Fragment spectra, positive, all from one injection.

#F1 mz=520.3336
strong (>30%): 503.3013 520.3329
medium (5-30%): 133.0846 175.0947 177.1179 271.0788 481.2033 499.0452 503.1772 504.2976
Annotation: Ion formula C22H50NO12+; adduct and structure open. This scan alone may not settle the call. Elutes at 175 s.

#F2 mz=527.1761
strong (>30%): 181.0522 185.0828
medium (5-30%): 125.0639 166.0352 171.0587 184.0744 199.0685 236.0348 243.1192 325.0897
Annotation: Ion formula probably C24H31O13+. This scan alone may not settle the call. Some main peaks are unassigned, so the spectrum may be mixed. Elutes at 206 s.

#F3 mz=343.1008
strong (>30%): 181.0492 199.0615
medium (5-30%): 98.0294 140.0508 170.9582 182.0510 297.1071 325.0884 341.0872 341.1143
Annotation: Ion formula C15H19O9+; adduct and structure open. This scan alone may not settle the call. Elutes at 183 s.

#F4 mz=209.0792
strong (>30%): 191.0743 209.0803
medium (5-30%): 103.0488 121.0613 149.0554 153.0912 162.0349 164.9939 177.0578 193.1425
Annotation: Ion formula probably C11H13O4+. Elutes at 194 s.

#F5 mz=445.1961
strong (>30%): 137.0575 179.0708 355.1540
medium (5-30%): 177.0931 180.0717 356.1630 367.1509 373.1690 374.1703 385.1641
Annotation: Ion formula probably C23H29N2O7+. This scan alone may not settle the call. Elutes at 219 s.
Peak formulas, by exact mass: 385.1641 = C22H25O6+ (loss of CH4N2O); 374.1703 = C21H26O6+•; 367.1509 = C17H23N2O7+ (loss of C6H6); 356.1630 = C21H24O5+•; 355.1540 = C21H23O5+ (loss of C2H6N2O2); 179.0708 = C10H11O3+

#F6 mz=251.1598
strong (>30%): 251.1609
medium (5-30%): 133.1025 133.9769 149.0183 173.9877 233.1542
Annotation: Ion formula probably C13H24NaO3+. This scan alone may not settle the call. Elutes at 239 s.

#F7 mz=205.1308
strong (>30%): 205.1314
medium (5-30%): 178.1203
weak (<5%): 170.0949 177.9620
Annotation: Ion formula probably C10H18N2NaO+. Elutes at 202 s.
Peak formulas, by exact mass: 205.1314 = C10H18N2NaO+ precursor; 178.1203 = C9H17NNaO+ (loss of HCN)

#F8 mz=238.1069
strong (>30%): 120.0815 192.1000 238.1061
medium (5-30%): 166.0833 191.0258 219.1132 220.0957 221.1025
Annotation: Ion formula C12H16NO4+; adduct and structure open. This scan alone may not settle the call. Elutes at 176 s.

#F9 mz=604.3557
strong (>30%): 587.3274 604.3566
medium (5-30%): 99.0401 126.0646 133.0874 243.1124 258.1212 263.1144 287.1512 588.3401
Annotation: Ion formula C26H54NO14+; adduct and structure open. This scan alone may not settle the call. Elutes at 179 s.

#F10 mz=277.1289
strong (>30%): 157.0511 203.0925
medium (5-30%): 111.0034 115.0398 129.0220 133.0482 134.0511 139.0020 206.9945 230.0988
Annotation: Ion formula C12H21O7+; adduct and structure open. Class: Carboxylic acids and derivatives. This scan alone may not settle the call. Elutes at 232 s.
Peak formulas, by exact mass: 203.0925 = C9H15O5+ (loss of C3H6O2); 133.0482 = C5H9O4+ (loss of C7H12O3); 115.0398 = C5H7O3+ (loss of C7H14O4)

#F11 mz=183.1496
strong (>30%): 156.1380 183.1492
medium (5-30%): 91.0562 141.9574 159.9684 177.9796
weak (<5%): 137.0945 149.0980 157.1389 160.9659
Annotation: C10H19N2O+; most likely C10H18N2O as [M+H]+. No structure assigned. This scan alone may not settle the call. Elutes at 200 s.
Peak formulas, by exact mass: 183.1492 = C10H19N2O+ precursor; 156.1380 = C9H18NO+ (loss of HCN)

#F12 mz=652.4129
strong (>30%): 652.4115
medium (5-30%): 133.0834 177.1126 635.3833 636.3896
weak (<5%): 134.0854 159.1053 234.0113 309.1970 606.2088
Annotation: Ion formula probably C28H62NO15+. This scan alone may not settle the call. Elutes at 190 s.

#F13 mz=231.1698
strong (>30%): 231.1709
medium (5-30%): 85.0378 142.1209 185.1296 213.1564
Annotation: Ion formula probably C11H23N2O3+. The call may need more than this one scan. Elutes at 201 s.

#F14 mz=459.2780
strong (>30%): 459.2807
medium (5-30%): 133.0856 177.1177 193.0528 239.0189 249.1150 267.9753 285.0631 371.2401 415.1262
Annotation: Ion formula C20H43O11+; adduct and structure open. This scan alone may not settle the call. Elutes at 170 s.

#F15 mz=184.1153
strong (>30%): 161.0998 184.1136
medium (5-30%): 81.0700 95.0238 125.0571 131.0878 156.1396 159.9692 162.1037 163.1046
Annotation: Low-mass fragments fit 81.0700 C6H9+. Elutes at 207 s.

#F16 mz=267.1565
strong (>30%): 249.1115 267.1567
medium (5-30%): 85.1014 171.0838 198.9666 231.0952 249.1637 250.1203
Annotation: Ion formula probably C15H23O4+. This scan alone may not settle the call. Elutes at 183 s.

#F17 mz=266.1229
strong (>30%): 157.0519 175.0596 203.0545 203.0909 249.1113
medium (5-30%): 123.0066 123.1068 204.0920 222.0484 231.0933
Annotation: C10H20NO7+; most likely C10H16O7 as [M+NH4]+. No structure assigned. Some main peaks are unassigned, so the spectrum may be mixed. Elutes at 173 s.

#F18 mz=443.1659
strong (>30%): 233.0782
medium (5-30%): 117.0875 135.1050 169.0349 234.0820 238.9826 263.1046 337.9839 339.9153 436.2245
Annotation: Ion formula probably C22H28NaO8+. This scan alone may not settle the call. Elutes at 205 s.
Peak formulas, by exact mass: 263.1046 = C16H16NaO2+ (loss of C6H12O6); 233.0782 = C11H14NaO4+; 169.0349 = C4H9O7+

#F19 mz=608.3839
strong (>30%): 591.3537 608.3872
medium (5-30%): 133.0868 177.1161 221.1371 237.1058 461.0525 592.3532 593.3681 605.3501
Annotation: Ion formula C26H58NO14+; adduct and structure open. This scan alone may not settle the call. Elutes at 185 s.
Peak formulas, by exact mass: 608.3872 = C26H58NO14+ precursor; 592.3532 = C25H54NO14+ (loss of CH4); 591.3537 = C26H55O14+ (loss of NH3); 221.1371 = C10H21O5+; 133.0868 = C6H13O3+

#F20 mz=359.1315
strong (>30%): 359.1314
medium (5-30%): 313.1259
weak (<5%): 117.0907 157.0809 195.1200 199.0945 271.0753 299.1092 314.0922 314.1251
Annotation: [M+Na]+ of C14H24O9; best candidate, uncertain: CCOCCOCCOC(=O)CC(O)(CC(=O)OCC)C(=O)O. Class: Carboxylic acids and derivatives. This ion alone may not settle the call. Elutes at 192 s.
Peak formulas, by exact mass: 359.1314 = C14H24NaO9+ precursor; 313.1259 = C13H22NaO7+ (loss of CH2O2); 299.1092 = C12H20NaO7+ (loss of C2H4O2); 199.0945 = C8H16NaO4+ (loss of C6H8O5); 117.0907 = C6H13O2+

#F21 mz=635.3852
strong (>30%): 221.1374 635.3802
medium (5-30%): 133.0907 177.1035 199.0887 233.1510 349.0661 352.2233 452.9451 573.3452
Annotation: Ion formula probably C28H59O15+. This scan alone may not settle the call. Elutes at 190 s.

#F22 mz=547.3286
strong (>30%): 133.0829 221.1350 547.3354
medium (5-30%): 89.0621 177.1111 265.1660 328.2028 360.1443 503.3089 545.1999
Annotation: Ion formula C24H51O13+; adduct and structure open. This scan alone may not settle the call. Some main peaks are unassigned, so the spectrum may be mixed. Elutes at 181 s.

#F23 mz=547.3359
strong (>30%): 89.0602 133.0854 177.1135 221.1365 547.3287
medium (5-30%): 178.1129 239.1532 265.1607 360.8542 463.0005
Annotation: Ion formula probably C24H51O13+. This scan alone may not settle the call. Elutes at 181 s.

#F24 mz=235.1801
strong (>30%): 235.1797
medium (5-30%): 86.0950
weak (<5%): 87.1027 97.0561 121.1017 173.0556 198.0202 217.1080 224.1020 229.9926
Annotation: Ion formula C14H23N2O+; adduct and structure open. This scan alone may not settle the call. Elutes at 196 s.

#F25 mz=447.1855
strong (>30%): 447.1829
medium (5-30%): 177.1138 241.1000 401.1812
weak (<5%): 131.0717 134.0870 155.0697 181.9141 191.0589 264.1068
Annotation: Ion formula probably C20H31O11+. This scan alone may not settle the call. Elutes at 206 s.

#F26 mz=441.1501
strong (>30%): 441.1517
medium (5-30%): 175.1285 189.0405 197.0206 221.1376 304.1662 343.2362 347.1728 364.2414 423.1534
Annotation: Ion formula probably C22H26NaO8+. This scan alone may not settle the call. Elutes at 227 s.

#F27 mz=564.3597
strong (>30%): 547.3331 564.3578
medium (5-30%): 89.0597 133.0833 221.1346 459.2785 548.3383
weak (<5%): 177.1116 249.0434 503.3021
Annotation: Likely dodecaethylene glycol, OCCOCCOCCOCCOCCOCCOCCOCCOCCOCCOCCOCCO (C24H50O13, [M+NH4]+). Class: Organooxygen compounds. This scan alone may not settle the call. Elutes at 181 s.
Structure candidates for C24H50O13 [M+NH4]+, most likely first: dodecaethylene glycol, OCCOCCOCCOCCOCCOCCOCCOCCOCCOCCOCCOCCO (80%); other (20%)
Peak formulas, by exact mass: 564.3578 = C24H54NO13+ precursor; 547.3331 = C24H51O13+ (loss of NH3); 503.3021 = C22H47O12+ (loss of C2H7NO); 459.2785 = C20H43O11+ (loss of C4H11NO2); 249.0434 = C5H13O11+; 177.1116 = C8H17O4+; 89.0597 = C4H9O2+

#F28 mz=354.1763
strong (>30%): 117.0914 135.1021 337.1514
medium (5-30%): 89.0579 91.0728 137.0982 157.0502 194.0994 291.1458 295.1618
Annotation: C14H28NO9+; most likely C14H24O9 as [M+NH4]+. No structure assigned. Class: Carboxylic acids and derivatives. This scan alone may not settle the call. Elutes at 190 s.
Structure candidates for C14H24O9 [M+NH4]+, most likely first: CCOCCOCCOC(=O)CC(O)(CC(=O)OCC)C(=O)O (39%); other (61%)
Peak formulas, by exact mass: 337.1514 = C14H25O9+ (loss of NH3); 291.1458 = C13H23O7+ (loss of CH5NO2); 157.0502 = C7H9O4+ (loss of C7H19NO5); 135.1021 = C6H15O3+; 117.0914 = C6H13O2+

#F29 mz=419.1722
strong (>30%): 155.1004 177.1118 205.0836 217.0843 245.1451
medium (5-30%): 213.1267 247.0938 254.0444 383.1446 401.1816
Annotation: Ion formula C22H27O8+; adduct and structure open. This scan alone may not settle the call. Some main peaks are unassigned, so the spectrum may be mixed. Elutes at 227 s.

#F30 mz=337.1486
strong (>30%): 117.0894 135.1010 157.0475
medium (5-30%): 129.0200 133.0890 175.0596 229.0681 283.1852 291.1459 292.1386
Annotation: Ion formula probably C14H25O9+. This ion alone may not settle the call. Some main peaks are unassigned, so the spectrum may be mixed. Elutes at 189 s.

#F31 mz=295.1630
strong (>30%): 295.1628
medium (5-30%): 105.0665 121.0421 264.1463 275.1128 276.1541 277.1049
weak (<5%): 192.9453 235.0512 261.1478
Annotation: Ion formula probably C15H23N2O4+. This scan alone may not settle the call. Elutes at 192 s.

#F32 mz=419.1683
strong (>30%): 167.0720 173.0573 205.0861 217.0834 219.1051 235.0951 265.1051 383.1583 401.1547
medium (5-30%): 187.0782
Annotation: [M+H]+ of C22H26O8; best candidate, uncertain: syringaresinol, COc1cc(C2OCC3C(c4cc(OC)c(O)c(OC)c4)OCC23)cc(OC)c1O. Some main peaks are unassigned, so the spectrum may be mixed. Elutes at 194 s.

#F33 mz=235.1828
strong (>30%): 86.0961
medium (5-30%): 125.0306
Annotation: Ion formula probably C14H23N2O+. Elutes at 208 s.
Peak formulas, by exact mass: 86.0961 = C5H12N+ (loss of C9H11NO)

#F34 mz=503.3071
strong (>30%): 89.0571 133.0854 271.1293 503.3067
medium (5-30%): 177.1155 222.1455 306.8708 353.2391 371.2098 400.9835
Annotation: Ion formula C22H47O12+; adduct and structure open. Elutes at 176 s.

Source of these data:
Organism or sample type: Homo sapiens
Instrument: maXis
Preparation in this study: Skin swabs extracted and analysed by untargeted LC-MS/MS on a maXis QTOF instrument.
Clinical group: psoriasis
Material: skin swab
Study: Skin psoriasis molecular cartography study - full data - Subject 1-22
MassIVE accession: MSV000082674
